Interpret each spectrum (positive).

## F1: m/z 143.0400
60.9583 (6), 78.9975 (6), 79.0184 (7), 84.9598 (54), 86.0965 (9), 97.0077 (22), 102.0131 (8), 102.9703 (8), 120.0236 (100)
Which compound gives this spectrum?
No annotation. It comes off at 167 s.

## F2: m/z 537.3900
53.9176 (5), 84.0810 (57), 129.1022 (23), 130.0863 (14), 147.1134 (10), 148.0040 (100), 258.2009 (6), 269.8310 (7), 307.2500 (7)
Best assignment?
Likely formula C30H52N2O6 ([M+H]+, ion C30H53N2O6+). Estimated probability 0.91. It comes off at 221 s.
Fragment ions: 84.0810 C5H10N+; 129.1022 C6H13N2O+; 130.0863 C6H12NO2+; 147.1134 C6H15N2O2+

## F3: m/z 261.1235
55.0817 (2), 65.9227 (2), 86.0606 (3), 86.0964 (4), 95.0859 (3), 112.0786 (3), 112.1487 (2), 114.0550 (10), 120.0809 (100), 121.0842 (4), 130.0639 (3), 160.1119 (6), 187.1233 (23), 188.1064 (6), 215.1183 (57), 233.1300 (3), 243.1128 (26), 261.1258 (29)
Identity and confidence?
[M+H]+ of C14H16N2O3; probably cyclo(-L-Phe-D-6-Hyp), O=C1C(Cc2ccccc2)N=C(O)C2(O)CCCN12 or a near isomer. Estimated probability 0.72. It comes off at 168 s.
Fragment ions: 86.0964 C5H12N+ (loss of C9H5NO3); 114.0550 C5H8NO2+ (loss of C9H9NO); 120.0809 C8H10N+ (loss of C6H7NO3); 160.1119 C11H14N+ (loss of C3H3NO3); 187.1233 C12H15N2+ (loss of C2H2O3); 188.1064 C12H14NO+ (loss of C2H3NO2); 215.1183 C13H15N2O+ (loss of CH2O2); 243.1128 C14H15N2O2+ (loss of H2O); 261.1258 precursor
Possible structures for C14H16N2O3 [M+H]+ (probability): cyclo(Phe-4-Hyp), O=C1C(Cc2ccccc2)N=C(O)C2CC(O)CN12 (0.30); cyclo(-L-Phe-D-6-Hyp), O=C1C(Cc2ccccc2)N=C(O)C2(O)CCCN12 (0.22); O=C1NC(Cc2ccccc2)C(=O)N2CCC(O)C12 (0.08); 3S-hydroxylcyclo(S-Pro-S-Phe), O=C1NC(Cc2ccccc2)C(=O)N2C(O)CCC12 (0.06); other (0.34)

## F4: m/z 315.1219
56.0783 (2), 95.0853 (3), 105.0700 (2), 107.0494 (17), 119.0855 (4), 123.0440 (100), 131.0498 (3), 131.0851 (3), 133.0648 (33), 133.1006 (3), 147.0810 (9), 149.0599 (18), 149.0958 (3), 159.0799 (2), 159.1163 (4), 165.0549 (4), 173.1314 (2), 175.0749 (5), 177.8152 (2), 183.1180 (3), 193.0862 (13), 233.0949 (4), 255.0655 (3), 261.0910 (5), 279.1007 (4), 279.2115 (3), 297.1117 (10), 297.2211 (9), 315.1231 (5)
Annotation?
Likely formula C18H18O5 ([M+H]+, ion C18H19O5+). Estimated probability 0.81. It comes off at 227 s.
Fragment ions: 107.0494 C7H7O+; 123.0440 C7H7O2+ (loss of C11H12O3); 133.0648 C9H9O+ (loss of C9H10O4); 147.0810 C10H11O+ (loss of C8H8O4); 149.0599 C9H9O2+ (loss of C9H10O3); 175.0749 C11H11O2+ (loss of C7H8O3); 193.0862 C11H13O3+ (loss of C7H6O2); 261.0910 C18H13O2+ (loss of 3 H2O); 279.1007 C18H15O3+ (loss of 2 H2O); 297.1117 C18H17O4+ (loss of H2O); 315.1231 precursor
Possible structures for C18H18O5 [M+H]+ (probability): 4-Hydroxyenterolactone, O=C1OCC(Cc2cccc(O)c2)C1Cc1ccc(O)c(O)c1 (0.22); other (0.78)

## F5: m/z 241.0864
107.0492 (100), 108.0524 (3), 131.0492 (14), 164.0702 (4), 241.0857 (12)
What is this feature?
Likely formula C15H12O3 ([M+H]+, ion C15H13O3+). Estimated probability 0.76. It comes off at 177 s.
Fragment ions: 107.0492 C7H7O+ (loss of C8H6O2); 131.0492 C9H7O+ (loss of C6H6O2); 241.0857 precursor
Possible structures (probability): Phenoxodiol, Oc1ccc(C2=Cc3ccc(O)cc3OC2)cc1 as [M+H]+ (0.26); 6a,11a-dihydro-6H-[1]benzofuro[3,2-c]chromen-3-ol, Oc1ccc2c(c1)OCC1c3ccccc3OC21 as [M+H]+ (0.06); tetrahydrodaidzein, Oc1ccc(C2COc3cc(O)ccc3C2O)cc1 as [M+H-H2O]+ (0.04); 4-(2H-chromen-3-yl)benzene-1,3-diol, Oc1ccc(C2=Cc3ccccc3OC2)c(O)c1 as [M+H]+ (0.04); other (0.60)

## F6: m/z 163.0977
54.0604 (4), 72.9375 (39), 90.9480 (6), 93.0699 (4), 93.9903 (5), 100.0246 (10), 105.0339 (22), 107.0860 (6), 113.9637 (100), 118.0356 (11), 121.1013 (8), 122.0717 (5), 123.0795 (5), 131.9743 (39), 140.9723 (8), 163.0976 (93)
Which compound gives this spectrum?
Ion formula probably C8H11N4+. This spectrum alone may not be enough to confirm it. Much of the strong signal is not assigned to this ion. It comes off at 401 s.

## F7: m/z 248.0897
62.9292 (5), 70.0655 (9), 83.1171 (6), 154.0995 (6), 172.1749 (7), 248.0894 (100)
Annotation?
Composition C11H15NNaO4+; not identified further. Another ion of the same compound would help confirm this. It comes off at 175 s.

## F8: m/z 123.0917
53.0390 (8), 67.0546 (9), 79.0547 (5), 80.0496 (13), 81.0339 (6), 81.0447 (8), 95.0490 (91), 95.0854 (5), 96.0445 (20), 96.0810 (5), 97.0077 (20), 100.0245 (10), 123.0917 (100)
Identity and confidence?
Ion formula probably C7H11N2+. It comes off at 35 s.

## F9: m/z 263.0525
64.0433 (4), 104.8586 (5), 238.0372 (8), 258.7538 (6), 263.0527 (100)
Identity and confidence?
Ion formula probably C6H16O9P+. It comes off at 101 s.

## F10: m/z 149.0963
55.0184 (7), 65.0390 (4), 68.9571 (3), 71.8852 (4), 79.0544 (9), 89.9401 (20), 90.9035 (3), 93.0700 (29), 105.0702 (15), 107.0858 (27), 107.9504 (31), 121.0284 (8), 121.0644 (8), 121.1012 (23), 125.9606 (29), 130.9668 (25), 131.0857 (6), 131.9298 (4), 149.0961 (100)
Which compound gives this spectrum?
Composition C10H13O+; not identified further. Estimated probability 1.00. It comes off at 154 s.
Fragment ions: 55.0184 C3H3O+ (loss of C7H10); 65.0390 C5H5+ (loss of C5H8O); 79.0544 C6H7+ (loss of C4H6O); 93.0700 C7H9+ (loss of C3H4O); 105.0702 C8H9+ (loss of C2H4O); 107.0858 C8H11+ (loss of C2H2O); 121.0644 C8H9O+ (loss of C2H4); 121.1012 C9H13+ (loss of CO); 131.0857 C10H11+ (loss of H2O); 149.0961 precursor
Possible structures for C10H14O2 [M+H-H2O]+ (probability): 4-cyclohexa-1,5-dien-1-ylbutanoic acid, O=C(O)CCCC1=CCCC=C1 (0.04); other (0.96)

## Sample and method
Sample origin: Rattus norvegicus
Mass spectrometer: Q Exactive
Preparation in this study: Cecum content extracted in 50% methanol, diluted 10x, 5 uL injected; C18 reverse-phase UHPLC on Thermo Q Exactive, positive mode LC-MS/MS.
Setting: site MI
Method: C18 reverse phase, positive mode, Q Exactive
Material: cecum
Extract: 50% MeOH
Title: CMI - SEED - Cecum Metabolomics
